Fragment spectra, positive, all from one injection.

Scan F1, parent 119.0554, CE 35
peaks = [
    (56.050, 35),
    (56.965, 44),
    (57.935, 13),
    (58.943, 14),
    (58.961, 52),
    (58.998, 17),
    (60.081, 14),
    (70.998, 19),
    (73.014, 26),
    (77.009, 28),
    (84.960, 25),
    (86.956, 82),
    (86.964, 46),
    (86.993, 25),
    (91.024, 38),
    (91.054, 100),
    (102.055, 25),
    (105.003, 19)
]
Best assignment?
Neutral losses: C2H4 to 91.024. The spectrum may be mixed. Eluted at 13.4 min.

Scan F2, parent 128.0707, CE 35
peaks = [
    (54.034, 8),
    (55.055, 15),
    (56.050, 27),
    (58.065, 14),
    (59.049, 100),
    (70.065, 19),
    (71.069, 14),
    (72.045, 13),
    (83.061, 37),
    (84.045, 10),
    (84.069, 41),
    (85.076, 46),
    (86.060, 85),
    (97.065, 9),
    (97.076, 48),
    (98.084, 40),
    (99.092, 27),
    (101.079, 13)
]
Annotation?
Likely formula C6H9NO2 ([M+H]+, ion C6H10NO2+). Confidence 0.81. Eluted at 13.4 min.
Peaks: 86.060 C4H8NO+ loss of C2H2O; 84.045 C4H6NO+ loss of C2H4O; 72.045 C3H6NO+ loss of C3H4O; 70.065 C4H8N+ loss of C2H2O2; 59.049 C3H7O+ loss of C3H3NO; 58.065 C3H8N+ loss of C3H2O2; 56.050 C3H6N+ loss of C3H4O2; 55.055 C4H7+ loss of C2H3NO2; 54.034 C3H4N+ loss of C3H6O2

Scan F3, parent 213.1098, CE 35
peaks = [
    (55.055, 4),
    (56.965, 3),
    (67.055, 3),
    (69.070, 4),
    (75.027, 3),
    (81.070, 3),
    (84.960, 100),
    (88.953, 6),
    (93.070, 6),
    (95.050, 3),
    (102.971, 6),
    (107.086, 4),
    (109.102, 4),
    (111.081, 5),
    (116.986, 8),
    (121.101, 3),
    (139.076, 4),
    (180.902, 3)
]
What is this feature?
Tentative composition C9H18NaO4+. The call may need more than this one scan. Some main peaks are unassigned, so the spectrum may be mixed. The spectrum may be mixed. Eluted at 13.4 min.

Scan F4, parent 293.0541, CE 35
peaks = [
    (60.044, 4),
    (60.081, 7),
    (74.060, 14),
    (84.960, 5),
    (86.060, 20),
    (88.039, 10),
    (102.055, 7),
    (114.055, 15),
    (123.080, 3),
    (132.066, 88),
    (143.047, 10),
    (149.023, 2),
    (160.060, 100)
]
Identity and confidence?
Low-mass fragments fit 160.060 C6H10NO4+, 132.066 C5H10NO3+, 114.055 C5H8NO2+, 102.055 C4H8NO2+, 88.039 C3H6NO2+, 86.060 C4H8NO+, 74.060 C3H8NO+, 60.081 C3H10N+. The spectrum may be mixed. Eluted at 13.4 min.

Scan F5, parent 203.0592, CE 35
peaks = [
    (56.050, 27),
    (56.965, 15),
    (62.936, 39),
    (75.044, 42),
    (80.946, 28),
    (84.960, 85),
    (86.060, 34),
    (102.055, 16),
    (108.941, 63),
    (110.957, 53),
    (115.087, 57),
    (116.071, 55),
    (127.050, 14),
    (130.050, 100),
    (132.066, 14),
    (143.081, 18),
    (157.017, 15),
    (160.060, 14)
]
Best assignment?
Low-mass fragments fit 143.081 C6H11N2O2+, 132.066 C5H10NO3+, 130.050 C5H8NO3+, 127.050 C5H7N2O2+, 116.071 C5H10NO2+, 115.087 C5H11N2O+, 102.055 C4H8NO2+, 86.060 C4H8NO+, 75.044 C3H7O2+, 56.050 C3H6N+. The spectrum may be mixed. Eluted at 13.4 min.

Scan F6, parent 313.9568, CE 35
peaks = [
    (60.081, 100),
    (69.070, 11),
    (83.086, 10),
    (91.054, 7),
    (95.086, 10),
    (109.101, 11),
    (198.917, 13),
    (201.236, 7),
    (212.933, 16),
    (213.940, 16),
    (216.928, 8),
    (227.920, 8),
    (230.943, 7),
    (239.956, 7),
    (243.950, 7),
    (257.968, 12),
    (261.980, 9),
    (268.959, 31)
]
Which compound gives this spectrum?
Likely inorganic or metal-containing ion. Confidence 0.80. Eluted at 13.4 min.

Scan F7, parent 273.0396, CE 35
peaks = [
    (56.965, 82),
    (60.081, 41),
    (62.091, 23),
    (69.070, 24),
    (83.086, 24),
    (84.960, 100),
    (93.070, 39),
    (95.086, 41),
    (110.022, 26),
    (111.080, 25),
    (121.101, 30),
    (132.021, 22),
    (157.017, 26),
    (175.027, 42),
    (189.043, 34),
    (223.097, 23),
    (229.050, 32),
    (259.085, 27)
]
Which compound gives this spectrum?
Neutral losses: CO2 to 229.050, C2H8NO4P to 132.021. Low-mass fragments fit 69.070 C5H9+, 60.081 C3H10N+. Eluted at 13.5 min.

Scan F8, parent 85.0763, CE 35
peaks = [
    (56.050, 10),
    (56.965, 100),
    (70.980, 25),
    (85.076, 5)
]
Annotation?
The ion is C4H9N2+. May be an in-source fragment. Some main peaks are unassigned, so the spectrum may be mixed. The spectrum may be mixed. Eluted at 13.4 min.

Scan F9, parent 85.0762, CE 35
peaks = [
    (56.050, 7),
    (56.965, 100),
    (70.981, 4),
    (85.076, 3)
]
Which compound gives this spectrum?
The ion is C4H9N2+. May be an in-source fragment. Some main peaks are unassigned, so the spectrum may be mixed. The spectrum may be mixed. Eluted at 13.5 min.

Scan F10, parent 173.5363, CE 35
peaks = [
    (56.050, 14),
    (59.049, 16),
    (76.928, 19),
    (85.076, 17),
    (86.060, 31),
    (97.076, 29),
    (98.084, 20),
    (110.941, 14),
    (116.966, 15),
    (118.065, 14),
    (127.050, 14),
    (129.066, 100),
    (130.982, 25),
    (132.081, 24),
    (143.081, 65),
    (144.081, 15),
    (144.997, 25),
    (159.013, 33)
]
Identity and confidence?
Not annotated. The spectrum may be mixed. Eluted at 13.4 min.

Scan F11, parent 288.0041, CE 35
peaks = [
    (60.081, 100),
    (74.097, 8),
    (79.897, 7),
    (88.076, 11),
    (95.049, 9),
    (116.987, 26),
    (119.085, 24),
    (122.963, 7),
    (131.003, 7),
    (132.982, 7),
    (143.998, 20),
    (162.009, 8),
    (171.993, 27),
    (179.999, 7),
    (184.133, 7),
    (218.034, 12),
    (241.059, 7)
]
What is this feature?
Low-mass fragments fit 74.097 C4H12N+, 60.081 C3H10N+. Eluted at 13.4 min.

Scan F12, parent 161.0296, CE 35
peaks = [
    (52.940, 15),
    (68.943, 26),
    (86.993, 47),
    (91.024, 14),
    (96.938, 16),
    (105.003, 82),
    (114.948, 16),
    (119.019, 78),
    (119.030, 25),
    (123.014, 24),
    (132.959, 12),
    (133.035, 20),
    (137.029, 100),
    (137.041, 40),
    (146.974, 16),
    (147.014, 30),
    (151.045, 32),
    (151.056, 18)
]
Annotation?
Neutral losses: CO to 133.035, C2H2O to 119.019. Eluted at 13.4 min.

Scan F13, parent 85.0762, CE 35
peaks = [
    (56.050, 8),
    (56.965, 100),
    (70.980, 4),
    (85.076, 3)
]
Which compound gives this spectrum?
The ion is C4H9N2+. May be an in-source fragment. Some main peaks are unassigned, so the spectrum may be mixed. The spectrum may be mixed. Eluted at 13.4 min.

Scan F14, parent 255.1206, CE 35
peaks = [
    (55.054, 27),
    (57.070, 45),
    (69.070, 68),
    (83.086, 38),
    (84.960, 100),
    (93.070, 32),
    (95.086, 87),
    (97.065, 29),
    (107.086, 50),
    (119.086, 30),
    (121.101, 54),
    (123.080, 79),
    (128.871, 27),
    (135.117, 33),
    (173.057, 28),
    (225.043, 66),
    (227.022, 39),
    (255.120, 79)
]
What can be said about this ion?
Low-mass fragments fit 135.117 C10H15+, 119.086 C9H11+, 97.065 C6H9O+, 95.086 C7H11+, 93.070 C7H9+, 83.086 C6H11+, 69.070 C5H9+, 57.070 C4H9+, 55.054 C4H7+. Eluted at 13.4 min.

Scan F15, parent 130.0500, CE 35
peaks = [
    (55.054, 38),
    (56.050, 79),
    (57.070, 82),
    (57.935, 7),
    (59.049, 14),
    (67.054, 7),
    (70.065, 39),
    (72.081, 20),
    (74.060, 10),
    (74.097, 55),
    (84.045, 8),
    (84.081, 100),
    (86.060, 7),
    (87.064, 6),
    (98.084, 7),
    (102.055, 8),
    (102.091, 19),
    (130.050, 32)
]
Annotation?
The ion is C5H8NO3+. The spectrum may be mixed. Eluted at 13.5 min.

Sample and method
Instrument: Thermo Orbitrap ID-X tribrid
Sample metadata: run type: pooled QC; material: Blood (plasma); chromatography: Reversed phase; Thermo Accucore C18 (100 2.1mm, 2.6um)
Dataset: Metabolomics of COVID patients
